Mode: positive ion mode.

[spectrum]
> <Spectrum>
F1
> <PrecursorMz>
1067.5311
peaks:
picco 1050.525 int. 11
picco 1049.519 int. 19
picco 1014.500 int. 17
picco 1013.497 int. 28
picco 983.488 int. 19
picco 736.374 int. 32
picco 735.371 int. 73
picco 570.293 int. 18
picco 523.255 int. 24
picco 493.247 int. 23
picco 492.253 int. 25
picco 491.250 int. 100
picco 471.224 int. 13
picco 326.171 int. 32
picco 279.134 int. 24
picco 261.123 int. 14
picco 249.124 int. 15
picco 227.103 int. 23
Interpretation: Neutral losses: H2O to 1049.519, 3 H2O to 1013.497. Elutes at 282 s.

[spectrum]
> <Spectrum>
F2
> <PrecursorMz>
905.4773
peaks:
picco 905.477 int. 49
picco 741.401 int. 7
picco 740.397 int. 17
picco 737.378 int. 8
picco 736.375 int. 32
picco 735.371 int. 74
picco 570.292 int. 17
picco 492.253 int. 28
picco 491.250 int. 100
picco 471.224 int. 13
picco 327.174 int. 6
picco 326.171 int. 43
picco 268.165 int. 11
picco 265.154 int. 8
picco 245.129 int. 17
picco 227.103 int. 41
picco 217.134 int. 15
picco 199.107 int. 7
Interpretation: [M+H]+ of C46H64N8O11; probably CC(NC(=O)C(N)C(C)C)C(=O)N1CCCC1C(=O)NC(Cc1ccccc1)C(=O)N1CCCC1C(=O)NC(CCC(=O)O)C(=O)NC(C(=O)NC(Cc1ccccc1)C(=O)O)C(C)C or a near isomer. Class: Carboxylic acids and derivatives. (p = 0.78). Elutes at 284 s.
Structure candidates for C46H64N8O11 [M+H]+, most likely first: 0.78 CC(NC(=O)C(N)C(C)C)C(=O)N1CCCC1C(=O)NC(Cc1ccccc1)C(=O)N1CCCC1C(=O)NC(CCC(=O)O)C(=O)NC(C(=O)NC(Cc1ccccc1)C(=O)O)C(C)C; 0.22 none of these
Peak assignments: m/z 199.107 C9H15N2O3+; m/z 217.134 C13H17N2O+; m/z 245.129 C14H17N2O2+; m/z 265.154 C14H21N2O3+; m/z 268.165 C13H22N3O3+; m/z 905.477 precursor

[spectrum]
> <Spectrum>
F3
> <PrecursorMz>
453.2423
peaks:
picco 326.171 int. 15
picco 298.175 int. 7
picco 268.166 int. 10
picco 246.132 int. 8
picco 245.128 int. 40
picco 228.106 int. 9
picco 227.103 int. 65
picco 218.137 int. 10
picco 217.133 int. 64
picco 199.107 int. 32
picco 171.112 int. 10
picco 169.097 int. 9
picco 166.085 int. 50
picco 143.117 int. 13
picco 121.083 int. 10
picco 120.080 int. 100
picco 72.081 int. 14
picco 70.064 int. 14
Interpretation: By mass alone: 120.080 C8H10N+, 72.081 C4H10N+, 70.064 C4H8N+. Elutes at 284 s.

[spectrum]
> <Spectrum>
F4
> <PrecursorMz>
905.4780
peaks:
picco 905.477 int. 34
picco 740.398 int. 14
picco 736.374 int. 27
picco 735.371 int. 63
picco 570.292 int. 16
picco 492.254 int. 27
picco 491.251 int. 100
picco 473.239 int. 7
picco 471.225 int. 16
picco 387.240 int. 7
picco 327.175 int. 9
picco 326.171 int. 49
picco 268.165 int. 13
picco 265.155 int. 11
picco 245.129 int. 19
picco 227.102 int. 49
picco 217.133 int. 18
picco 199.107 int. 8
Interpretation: [M+H]+ of C46H64N8O11; probably CC(NC(=O)C(N)C(C)C)C(=O)N1CCCC1C(=O)NC(Cc1ccccc1)C(=O)N1CCCC1C(=O)NC(CCC(=O)O)C(=O)NC(C(=O)NC(Cc1ccccc1)C(=O)O)C(C)C or a near isomer. Class: Carboxylic acids and derivatives. (p = 0.78). Elutes at 285 s.
Structure candidates for C46H64N8O11 [M+H]+, most likely first: 0.78 CC(NC(=O)C(N)C(C)C)C(=O)N1CCCC1C(=O)NC(Cc1ccccc1)C(=O)N1CCCC1C(=O)NC(CCC(=O)O)C(=O)NC(C(=O)NC(Cc1ccccc1)C(=O)O)C(C)C; 0.22 none of these
Peak assignments: m/z 199.107 C9H15N2O3+; m/z 217.133 C13H17N2O+; m/z 905.477 precursor

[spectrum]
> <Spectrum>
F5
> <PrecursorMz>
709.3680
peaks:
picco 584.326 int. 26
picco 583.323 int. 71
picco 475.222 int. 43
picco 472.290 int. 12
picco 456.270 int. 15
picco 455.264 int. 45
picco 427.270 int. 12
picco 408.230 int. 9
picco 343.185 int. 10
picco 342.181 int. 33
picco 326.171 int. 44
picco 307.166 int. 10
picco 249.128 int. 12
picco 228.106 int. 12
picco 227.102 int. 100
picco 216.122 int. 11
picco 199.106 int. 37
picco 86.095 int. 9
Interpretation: By mass alone: 86.095 C5H12N+. Elutes at 286 s.

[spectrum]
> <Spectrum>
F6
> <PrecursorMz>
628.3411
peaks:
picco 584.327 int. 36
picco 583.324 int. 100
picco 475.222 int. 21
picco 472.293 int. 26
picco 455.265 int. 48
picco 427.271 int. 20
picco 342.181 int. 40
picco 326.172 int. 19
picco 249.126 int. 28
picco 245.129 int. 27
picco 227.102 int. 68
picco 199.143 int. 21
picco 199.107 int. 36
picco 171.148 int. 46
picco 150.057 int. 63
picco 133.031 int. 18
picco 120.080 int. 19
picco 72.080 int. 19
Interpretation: By mass alone: 120.080 C8H10N+, 72.080 C4H10N+. Elutes at 289 s.

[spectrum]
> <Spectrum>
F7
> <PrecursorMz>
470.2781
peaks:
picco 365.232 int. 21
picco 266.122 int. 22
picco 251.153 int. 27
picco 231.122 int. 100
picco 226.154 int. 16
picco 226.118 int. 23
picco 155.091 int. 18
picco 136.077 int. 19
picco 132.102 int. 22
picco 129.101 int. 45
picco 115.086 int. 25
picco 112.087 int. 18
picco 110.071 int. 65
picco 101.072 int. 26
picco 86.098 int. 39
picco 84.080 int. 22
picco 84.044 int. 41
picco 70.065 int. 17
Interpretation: By mass alone: 132.102 C6H14NO2+, 115.086 C5H11N2O+, 84.080 C5H10N+, 84.044 C4H6NO+, 70.065 C4H8N+. Elutes at 291 s.

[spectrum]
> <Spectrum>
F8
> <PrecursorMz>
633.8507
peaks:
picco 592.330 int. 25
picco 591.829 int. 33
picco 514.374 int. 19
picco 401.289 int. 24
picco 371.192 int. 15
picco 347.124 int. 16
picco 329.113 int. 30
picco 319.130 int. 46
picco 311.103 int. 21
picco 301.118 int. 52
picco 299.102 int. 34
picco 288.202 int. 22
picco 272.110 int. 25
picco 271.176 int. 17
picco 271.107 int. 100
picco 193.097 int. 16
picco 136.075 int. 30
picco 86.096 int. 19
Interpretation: By mass alone: 86.096 C5H12N+. Elutes at 292 s.

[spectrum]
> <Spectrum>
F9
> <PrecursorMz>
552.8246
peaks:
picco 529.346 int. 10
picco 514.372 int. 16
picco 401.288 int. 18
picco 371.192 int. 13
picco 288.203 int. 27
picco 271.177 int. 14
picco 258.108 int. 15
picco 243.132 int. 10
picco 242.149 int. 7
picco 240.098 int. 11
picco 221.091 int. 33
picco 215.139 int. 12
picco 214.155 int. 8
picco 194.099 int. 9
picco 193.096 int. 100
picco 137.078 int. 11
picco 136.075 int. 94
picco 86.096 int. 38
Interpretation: By mass alone: 86.096 C5H12N+. Elutes at 294 s.

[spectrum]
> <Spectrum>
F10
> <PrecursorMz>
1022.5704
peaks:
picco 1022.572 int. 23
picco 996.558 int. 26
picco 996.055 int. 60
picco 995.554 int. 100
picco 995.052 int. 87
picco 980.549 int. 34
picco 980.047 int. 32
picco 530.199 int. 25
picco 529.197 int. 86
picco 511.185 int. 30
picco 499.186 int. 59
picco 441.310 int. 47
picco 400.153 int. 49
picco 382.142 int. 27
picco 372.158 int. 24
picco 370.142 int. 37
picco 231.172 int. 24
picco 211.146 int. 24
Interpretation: Neutral losses: HCN to 995.554. Elutes at 298 s.

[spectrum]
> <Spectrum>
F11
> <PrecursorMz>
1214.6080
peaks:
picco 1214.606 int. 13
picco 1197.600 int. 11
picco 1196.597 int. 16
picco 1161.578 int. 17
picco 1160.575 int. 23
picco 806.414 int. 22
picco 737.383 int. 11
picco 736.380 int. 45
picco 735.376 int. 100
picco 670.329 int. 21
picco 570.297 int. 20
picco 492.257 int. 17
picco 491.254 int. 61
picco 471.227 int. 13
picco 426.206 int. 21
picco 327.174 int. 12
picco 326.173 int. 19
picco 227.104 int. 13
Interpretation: Neutral losses: H2O to 1196.597, 3 H2O to 1160.575. Elutes at 299 s.

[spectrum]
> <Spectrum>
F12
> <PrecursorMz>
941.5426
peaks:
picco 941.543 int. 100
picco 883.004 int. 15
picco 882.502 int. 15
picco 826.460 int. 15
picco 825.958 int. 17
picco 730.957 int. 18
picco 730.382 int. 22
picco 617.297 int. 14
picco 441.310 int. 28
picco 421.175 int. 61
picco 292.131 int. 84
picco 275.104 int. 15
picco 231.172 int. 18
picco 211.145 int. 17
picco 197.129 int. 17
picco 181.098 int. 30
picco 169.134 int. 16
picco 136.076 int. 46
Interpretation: By mass alone: 136.076 C8H10NO+. Elutes at 299 s.

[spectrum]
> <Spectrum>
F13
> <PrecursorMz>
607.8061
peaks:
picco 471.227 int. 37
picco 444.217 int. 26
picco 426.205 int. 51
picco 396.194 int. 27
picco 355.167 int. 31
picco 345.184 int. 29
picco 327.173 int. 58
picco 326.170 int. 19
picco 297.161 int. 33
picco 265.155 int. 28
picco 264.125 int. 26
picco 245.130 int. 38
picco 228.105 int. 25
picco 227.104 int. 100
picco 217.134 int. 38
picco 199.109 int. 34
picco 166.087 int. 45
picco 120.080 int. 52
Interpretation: By mass alone: 120.080 C8H10N+. Elutes at 299 s.

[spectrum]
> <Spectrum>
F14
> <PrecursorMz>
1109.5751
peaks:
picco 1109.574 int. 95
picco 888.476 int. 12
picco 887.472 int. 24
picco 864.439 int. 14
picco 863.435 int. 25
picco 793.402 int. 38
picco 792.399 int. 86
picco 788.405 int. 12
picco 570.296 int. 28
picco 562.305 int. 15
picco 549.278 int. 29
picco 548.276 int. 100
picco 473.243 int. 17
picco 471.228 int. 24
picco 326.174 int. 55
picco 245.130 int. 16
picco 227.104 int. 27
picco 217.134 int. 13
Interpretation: No confident match or formula. Elutes at 299 s.

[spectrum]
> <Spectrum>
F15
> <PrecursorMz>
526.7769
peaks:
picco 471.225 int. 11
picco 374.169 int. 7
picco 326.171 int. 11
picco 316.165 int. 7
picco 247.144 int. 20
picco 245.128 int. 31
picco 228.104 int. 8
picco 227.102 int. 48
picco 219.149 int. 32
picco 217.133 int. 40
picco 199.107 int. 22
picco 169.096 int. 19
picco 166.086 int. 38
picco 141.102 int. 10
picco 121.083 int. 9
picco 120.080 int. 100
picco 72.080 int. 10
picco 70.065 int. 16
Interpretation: By mass alone: 141.102 C7H13N2O+, 120.080 C8H10N+, 72.080 C4H10N+, 70.065 C4H8N+. Elutes at 305 s.

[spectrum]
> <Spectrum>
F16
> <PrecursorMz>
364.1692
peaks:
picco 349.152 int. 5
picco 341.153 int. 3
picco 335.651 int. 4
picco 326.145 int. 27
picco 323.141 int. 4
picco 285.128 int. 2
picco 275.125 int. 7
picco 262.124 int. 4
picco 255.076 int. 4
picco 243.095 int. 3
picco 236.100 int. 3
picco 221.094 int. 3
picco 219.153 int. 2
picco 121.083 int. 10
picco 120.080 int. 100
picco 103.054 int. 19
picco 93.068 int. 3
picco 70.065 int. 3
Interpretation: By mass alone: 120.080 C8H10N+, 103.054 C8H7+. Elutes at 305 s.

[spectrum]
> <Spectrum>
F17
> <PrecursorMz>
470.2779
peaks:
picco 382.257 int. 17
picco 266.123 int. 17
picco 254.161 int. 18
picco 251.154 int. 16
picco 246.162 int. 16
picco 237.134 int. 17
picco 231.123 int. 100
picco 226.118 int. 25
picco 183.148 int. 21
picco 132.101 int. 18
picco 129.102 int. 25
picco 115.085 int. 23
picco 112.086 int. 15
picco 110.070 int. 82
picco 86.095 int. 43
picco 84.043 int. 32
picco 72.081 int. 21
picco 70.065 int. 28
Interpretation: By mass alone: 129.102 C6H13N2O+, 115.085 C5H11N2O+, 86.095 C5H12N+, 84.043 C4H6NO+, 72.081 C4H10N+, 70.065 C4H8N+. Elutes at 306 s.

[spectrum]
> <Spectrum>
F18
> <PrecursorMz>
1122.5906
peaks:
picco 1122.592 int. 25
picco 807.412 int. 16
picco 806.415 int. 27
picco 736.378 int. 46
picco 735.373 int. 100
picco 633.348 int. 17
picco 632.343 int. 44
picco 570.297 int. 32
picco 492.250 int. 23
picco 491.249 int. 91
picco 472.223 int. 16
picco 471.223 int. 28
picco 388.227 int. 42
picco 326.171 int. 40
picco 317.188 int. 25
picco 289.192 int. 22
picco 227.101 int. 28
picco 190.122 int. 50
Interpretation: No annotation. Elutes at 320 s.

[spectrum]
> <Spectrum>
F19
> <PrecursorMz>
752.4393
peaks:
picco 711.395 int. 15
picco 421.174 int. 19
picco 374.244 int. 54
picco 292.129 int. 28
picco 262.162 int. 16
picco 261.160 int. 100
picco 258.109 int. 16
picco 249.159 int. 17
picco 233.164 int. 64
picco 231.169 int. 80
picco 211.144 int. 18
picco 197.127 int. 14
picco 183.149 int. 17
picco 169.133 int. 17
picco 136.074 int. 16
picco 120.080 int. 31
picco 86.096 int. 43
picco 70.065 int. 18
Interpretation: By mass alone: 120.080 C8H10N+, 86.096 C5H12N+, 70.065 C4H8N+. Elutes at 323 s.

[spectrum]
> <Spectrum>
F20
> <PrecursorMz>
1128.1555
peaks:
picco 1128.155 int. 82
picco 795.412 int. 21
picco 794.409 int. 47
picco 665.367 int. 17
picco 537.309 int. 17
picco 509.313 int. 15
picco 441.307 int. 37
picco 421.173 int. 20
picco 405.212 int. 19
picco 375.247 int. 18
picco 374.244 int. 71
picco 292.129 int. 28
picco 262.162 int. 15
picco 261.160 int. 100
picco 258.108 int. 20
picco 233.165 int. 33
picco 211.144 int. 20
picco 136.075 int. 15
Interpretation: Not annotated. Elutes at 324 s.

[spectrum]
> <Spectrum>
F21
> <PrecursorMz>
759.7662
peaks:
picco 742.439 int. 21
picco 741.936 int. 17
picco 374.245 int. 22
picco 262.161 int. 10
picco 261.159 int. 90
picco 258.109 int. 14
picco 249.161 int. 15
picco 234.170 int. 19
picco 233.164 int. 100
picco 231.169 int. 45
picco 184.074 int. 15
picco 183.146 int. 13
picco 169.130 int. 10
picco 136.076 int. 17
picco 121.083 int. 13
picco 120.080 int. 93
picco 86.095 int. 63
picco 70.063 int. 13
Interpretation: Ranked ion formulas (unconfirmed): C50H99N2O2+, score 0.17. By mass alone: 120.080 C8H10N+, 86.095 C5H12N+. Elutes at 325 s.

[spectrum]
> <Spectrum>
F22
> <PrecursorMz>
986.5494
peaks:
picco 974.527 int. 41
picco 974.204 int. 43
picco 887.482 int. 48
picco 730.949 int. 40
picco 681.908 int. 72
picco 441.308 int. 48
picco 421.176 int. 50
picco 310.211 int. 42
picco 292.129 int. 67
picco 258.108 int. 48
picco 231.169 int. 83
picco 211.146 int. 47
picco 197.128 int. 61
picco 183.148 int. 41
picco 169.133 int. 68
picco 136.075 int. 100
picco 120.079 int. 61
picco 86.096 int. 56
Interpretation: By mass alone: 169.133 C9H17N2O+, 86.096 C5H12N+. Elutes at 333 s.

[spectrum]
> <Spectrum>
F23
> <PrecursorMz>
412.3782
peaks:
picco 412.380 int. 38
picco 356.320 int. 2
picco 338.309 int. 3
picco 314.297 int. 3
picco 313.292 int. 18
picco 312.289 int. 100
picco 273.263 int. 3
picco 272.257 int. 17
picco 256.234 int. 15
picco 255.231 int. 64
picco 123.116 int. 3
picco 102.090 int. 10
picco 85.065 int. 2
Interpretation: Ion C25H50NO3+, likely [M+H]+ of C25H49NO3; structure open. Class: Fatty Acyls. (p = 0.88). Elutes at 431 s.
Structure candidates for C25H49NO3 [M+H]+, most likely first: 0.18 CCCCCCCCCCCCCC(=O)OCCN1C(C)(C)CC(O)CC1(C)C (in silico); 0.82 none of these
Peak assignments: m/z 255.231 C16H31O2+; m/z 272.257 C16H34NO2+; m/z 312.289 C19H38NO2+; m/z 412.380 precursor

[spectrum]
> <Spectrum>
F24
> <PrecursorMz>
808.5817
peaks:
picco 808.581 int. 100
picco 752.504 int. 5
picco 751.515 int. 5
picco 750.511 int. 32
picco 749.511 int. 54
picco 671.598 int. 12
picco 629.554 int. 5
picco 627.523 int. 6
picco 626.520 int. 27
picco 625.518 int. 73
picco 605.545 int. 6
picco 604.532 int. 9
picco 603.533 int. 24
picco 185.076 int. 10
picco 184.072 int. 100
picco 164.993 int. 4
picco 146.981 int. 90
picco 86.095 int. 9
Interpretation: Probably PC 38:5, C46H82NO8P, as [M+H]+. This scan alone may not settle the call. (p = 0.72). Elutes at 513 s.
Peak assignments: m/z 86.095 C5H12N+; m/z 184.072 C5H15NO4P+; m/z 603.533 C39H71O4+; m/z 605.545 C39H73O4+; m/z 671.598 C44H79O4+; m/z 749.511 C43H74O8P+; m/z 750.511 C43H75O8P+•; m/z 808.581 precursor

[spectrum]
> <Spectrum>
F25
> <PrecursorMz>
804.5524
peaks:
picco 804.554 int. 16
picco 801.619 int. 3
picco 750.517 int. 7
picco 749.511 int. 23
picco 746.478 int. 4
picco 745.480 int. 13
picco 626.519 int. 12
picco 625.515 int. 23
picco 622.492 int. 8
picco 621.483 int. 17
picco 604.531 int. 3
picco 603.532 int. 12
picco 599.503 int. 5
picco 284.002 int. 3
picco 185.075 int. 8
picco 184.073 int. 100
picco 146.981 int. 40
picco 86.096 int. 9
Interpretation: Probably PC 38:7, C46H78NO8P, as [M+H]+. (p = 0.90). Elutes at 564 s.
Peak assignments: m/z 86.096 C5H12N+; m/z 184.073 C5H15NO4P+; m/z 603.532 C39H71O4+; m/z 745.480 C43H70O8P+; m/z 804.554 precursor

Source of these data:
Source given for the study: food metagenome
Instrument: maXis
Preparation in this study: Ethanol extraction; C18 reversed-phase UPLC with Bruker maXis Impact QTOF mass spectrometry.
Material: food
Extract: ethanol
Method: C18 RP-UPLC, Bruker maXis Impact QTOF
Study: ONR - Human Diet - QTOF
Accession: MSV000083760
